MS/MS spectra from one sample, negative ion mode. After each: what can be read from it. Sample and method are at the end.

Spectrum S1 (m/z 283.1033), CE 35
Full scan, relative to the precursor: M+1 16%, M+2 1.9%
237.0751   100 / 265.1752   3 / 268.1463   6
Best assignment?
Composition C10H19O9-; not identified further. A better scan would help confirm this. Much of the strong signal is not assigned to this ion. Elutes at 22.0 min.

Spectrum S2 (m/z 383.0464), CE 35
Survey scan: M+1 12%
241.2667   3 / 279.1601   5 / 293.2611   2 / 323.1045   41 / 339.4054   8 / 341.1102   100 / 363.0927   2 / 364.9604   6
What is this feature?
Best ion formula, uncertain: C12H15O14-. This ion alone may not settle the call. Much of the strong signal is not assigned to this ion. Elutes at 21.2 min.

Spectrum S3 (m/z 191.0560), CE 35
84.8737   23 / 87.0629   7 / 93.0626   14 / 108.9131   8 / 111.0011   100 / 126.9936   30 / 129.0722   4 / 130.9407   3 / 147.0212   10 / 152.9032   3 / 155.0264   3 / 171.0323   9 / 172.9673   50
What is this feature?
Best ion formula, uncertain: C7H11O6-. Much of the strong signal is not assigned to this ion. The spectrum may be mixed. Elutes at 22.0 min.

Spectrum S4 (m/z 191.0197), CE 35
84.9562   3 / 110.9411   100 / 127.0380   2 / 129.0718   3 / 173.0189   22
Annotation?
Reads as inorganic or metal-containing ion. (p = 0.80) The spectrum may be mixed. Elutes at 21.4 min.

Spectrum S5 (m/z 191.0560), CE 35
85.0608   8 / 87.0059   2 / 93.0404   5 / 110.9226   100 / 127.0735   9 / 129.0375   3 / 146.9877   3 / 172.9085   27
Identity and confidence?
Best ion formula, uncertain: C7H11O6-. Much of the strong signal is not assigned to this ion. The spectrum may be mixed. Elutes at 21.6 min.

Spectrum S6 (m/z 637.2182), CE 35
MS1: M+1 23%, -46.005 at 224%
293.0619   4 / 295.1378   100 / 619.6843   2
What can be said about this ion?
Candidate ion formulas, none certain: C36H33N2O9- (68% of fragment height). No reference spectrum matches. Elutes at 21.5 min.

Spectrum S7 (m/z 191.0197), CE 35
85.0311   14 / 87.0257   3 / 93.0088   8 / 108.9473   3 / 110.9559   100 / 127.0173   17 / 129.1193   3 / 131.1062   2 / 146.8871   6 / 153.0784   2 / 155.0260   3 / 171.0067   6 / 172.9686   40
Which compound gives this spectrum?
Reads as inorganic or metal-containing ion. (p = 0.80) The spectrum may be mixed. Elutes at 21.8 min.

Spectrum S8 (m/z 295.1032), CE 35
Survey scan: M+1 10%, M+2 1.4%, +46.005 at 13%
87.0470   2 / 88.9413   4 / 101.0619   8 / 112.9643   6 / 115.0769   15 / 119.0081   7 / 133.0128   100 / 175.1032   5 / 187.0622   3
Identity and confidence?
Composition C11H19O9-; not identified further. A better scan would help confirm this. Elutes at 21.3 min.

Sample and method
Listed for the study as a whole: Petroselinum crispum, blank sample
Instrument: LTQ-FT (Thermo Fisher Scientific)
This injection: organism: Petroselinum crispum; cultivar: Paramount; tissue: shoot
Study: LC-MS analysis of parsley
